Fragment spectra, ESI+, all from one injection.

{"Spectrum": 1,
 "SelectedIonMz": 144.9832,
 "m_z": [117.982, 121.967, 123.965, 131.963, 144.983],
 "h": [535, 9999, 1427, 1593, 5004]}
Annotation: Reads as inorganic or metal-containing ion. Elutes at 712 s.

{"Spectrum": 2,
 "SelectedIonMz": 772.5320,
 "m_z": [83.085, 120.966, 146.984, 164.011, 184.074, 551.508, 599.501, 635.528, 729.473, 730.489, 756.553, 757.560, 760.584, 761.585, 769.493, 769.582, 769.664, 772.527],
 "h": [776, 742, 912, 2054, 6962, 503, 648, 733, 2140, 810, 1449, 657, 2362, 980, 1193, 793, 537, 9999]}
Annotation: Precursor loses C3H6 to 730.489. Fragments with one fitting formula: 83.085 C6H11+. Elutes at 713 s.

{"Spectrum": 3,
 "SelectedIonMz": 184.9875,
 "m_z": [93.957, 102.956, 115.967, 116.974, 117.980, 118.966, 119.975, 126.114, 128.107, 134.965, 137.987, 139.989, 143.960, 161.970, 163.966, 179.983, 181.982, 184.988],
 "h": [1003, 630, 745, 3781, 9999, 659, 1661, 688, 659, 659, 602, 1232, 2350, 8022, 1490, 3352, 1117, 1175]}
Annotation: Reads as inorganic or metal-containing ion. Elutes at 721 s.

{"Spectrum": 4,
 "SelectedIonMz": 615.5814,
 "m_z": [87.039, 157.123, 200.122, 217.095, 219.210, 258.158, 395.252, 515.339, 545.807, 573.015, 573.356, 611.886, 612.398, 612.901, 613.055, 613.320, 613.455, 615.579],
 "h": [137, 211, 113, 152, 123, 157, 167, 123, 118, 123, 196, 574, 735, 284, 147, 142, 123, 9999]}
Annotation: Tentative composition C38H76N2NaO2+. Another ion of the same compound would help confirm this. Elutes at 723 s.

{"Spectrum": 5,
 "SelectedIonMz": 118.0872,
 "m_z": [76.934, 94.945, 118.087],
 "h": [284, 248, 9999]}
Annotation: Tentative composition C5H12NO2+. Elutes at 724 s.

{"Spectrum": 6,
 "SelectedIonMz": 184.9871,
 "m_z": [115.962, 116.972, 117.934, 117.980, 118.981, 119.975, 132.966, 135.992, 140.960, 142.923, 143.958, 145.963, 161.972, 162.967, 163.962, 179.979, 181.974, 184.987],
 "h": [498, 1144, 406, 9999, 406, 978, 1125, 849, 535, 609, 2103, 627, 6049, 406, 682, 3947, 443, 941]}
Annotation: Reads as inorganic or metal-containing ion. Elutes at 725 s.

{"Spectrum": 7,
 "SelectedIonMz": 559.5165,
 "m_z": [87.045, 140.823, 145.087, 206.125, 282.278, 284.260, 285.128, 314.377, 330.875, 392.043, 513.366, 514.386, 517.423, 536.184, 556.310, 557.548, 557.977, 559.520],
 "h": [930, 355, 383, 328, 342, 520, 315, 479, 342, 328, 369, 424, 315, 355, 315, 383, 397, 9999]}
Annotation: Fragments with one fitting formula: 145.087 C7H13O3+, 87.045 C4H7O2+. Elutes at 726 s.

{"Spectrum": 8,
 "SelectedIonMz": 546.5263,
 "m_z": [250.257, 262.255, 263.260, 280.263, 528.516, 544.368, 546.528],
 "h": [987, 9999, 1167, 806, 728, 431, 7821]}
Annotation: Tentatively the lipid Cer 36:2;O2 (C36H69NO3, [M+H-H2O]+). This scan alone may not settle the call. Elutes at 733 s.

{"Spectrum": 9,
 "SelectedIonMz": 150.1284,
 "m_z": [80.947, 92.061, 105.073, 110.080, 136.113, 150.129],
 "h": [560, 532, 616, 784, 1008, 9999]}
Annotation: The ion is C10H16N+. Elutes at 736 s.

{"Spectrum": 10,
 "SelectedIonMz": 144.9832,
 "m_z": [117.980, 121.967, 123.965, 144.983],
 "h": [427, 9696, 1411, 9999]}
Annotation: Reads as inorganic or metal-containing ion. Elutes at 742 s.

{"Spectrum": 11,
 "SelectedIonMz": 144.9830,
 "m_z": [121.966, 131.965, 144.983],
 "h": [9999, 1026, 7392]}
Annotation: Reads as inorganic or metal-containing ion. Elutes at 743 s.

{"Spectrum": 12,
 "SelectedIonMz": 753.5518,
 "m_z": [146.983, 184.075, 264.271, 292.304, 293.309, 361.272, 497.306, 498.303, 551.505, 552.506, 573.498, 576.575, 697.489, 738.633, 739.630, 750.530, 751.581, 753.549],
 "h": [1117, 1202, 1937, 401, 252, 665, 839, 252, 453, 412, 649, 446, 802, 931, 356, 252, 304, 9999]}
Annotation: Precursor loses C4H8 to 697.489. Elutes at 751 s.

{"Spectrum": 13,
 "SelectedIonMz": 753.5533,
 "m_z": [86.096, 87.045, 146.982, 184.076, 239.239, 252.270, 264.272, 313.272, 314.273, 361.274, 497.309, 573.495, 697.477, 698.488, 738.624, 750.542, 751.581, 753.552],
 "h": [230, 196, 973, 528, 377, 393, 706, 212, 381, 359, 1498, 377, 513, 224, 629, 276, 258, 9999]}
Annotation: Fragments with one fitting formula: 87.045 C4H7O2+, 86.096 C5H12N+. Elutes at 752 s.

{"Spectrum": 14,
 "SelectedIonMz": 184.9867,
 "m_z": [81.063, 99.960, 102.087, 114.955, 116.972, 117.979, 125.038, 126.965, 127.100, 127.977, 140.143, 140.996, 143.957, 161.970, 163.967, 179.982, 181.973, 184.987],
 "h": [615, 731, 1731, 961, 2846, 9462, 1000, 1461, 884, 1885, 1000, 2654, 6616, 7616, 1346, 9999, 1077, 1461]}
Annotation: Reads as inorganic or metal-containing ion. Elutes at 754 s.

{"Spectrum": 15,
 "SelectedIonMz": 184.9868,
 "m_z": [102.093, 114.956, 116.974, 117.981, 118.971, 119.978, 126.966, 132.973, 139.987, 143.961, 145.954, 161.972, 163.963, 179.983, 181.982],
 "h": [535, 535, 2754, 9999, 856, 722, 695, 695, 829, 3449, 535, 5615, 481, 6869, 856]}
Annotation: Reads as inorganic or metal-containing ion. Elutes at 755 s.

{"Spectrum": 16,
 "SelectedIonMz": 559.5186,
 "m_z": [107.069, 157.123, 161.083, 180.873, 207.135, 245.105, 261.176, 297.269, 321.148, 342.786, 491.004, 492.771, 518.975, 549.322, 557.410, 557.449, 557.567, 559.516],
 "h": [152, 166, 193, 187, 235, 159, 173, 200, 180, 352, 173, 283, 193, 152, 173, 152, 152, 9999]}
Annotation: The ion is C34H68N2NaO2+. Another ion of the same compound would help confirm this. Elutes at 757 s.

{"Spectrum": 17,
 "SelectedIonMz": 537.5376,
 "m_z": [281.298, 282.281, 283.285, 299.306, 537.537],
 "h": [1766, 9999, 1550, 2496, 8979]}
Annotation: Fragment formulas: 299.306 C18H39N2O+, 282.281 C18H36NO+. Tentatively N-[2-(hexadecanoylamino)ethyl]hexadecanamide, CCCCCCCCCCCCCCCC(=O)NCCNC(=O)CCCCCCCCCCCCCCC or a related isomer (C34H68N2O2, [M+H]+). Likely class: Fatty Acyls. Elutes at 761 s.
Structure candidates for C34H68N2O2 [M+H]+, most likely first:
0.40 N-[2-(hexadecanoylamino)ethyl]hexadecanamide, CCCCCCCCCCCCCCCC(=O)NCCNC(=O)CCCCCCCCCCCCCCC
0.60 other

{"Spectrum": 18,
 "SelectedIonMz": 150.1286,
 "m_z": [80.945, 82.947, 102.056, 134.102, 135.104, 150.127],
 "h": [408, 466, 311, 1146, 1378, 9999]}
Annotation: Tentative composition C10H16N+. This scan alone may not settle the call. Elutes at 769 s.

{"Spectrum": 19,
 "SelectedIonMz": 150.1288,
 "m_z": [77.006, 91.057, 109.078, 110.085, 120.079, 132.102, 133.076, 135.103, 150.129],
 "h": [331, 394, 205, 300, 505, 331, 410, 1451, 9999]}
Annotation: Tentative composition C10H16N+. This scan alone may not settle the call. Elutes at 772 s.

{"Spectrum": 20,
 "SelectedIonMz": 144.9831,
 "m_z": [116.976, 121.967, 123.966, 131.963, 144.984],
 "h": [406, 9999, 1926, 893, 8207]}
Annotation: Reads as inorganic or metal-containing ion. Elutes at 777 s.

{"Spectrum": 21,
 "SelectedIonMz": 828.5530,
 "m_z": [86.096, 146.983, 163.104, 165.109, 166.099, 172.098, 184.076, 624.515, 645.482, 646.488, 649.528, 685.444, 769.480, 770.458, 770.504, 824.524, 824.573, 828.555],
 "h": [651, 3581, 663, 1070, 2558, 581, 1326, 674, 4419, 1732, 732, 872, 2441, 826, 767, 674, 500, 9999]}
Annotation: Precursor loses C3H9N to 769.480. Assigned ions: 769.480 C43H71NaO8P+, 184.076 C12H10NO+, 146.983 C2H5NaO4P+, 86.096 C5H12N+. Probably PC 38:6, C46H80NO8P, as [M+Na]+. Elutes at 777 s.

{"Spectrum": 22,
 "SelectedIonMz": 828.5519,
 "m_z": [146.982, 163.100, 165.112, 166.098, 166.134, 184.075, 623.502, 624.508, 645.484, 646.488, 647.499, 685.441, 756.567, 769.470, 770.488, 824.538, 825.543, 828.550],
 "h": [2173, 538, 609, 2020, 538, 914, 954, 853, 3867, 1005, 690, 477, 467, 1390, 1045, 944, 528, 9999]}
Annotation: Fragments: 624.508 C35H72NNaO4P+, 146.982 C2H5NaO4P+. Probably PC 38:6, C46H80NO8P, as [M+Na]+. Elutes at 778 s.

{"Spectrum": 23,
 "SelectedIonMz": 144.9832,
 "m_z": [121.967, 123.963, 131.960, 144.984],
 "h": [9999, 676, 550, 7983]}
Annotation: Reads as inorganic or metal-containing ion. Elutes at 779 s.

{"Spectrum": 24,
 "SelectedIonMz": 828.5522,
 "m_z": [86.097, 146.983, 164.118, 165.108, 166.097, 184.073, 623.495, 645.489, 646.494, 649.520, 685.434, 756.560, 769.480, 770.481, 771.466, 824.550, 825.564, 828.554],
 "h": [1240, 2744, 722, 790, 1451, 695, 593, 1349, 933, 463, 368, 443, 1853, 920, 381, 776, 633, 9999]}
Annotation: Precursor loses C3H9N to 769.480. Fragments: 769.480 C43H71NaO8P+, 146.983 C2H5NaO4P+. Likely formula C46H80NO8P ([M+Na]+, ion C46H80NNaO8P+). Likely class: Glycerophospholipids. Elutes at 780 s.

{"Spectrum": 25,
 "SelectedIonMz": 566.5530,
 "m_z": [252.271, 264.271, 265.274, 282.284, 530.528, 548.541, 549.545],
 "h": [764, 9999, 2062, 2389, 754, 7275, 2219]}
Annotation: Precursor loses H2O to 548.541. Tentative composition C36H72NO3+. Another ion of the same compound would help confirm this. Elutes at 782 s.

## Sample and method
Species: Mus musculus
MS platform: Bruker impact HD (Q-TOF)
Time: embryonic day 17.5
Material: maternal brain
Study: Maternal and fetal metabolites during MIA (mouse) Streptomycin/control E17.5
Tags: microbiome, fetomaternal, pregnancy, antibiotics
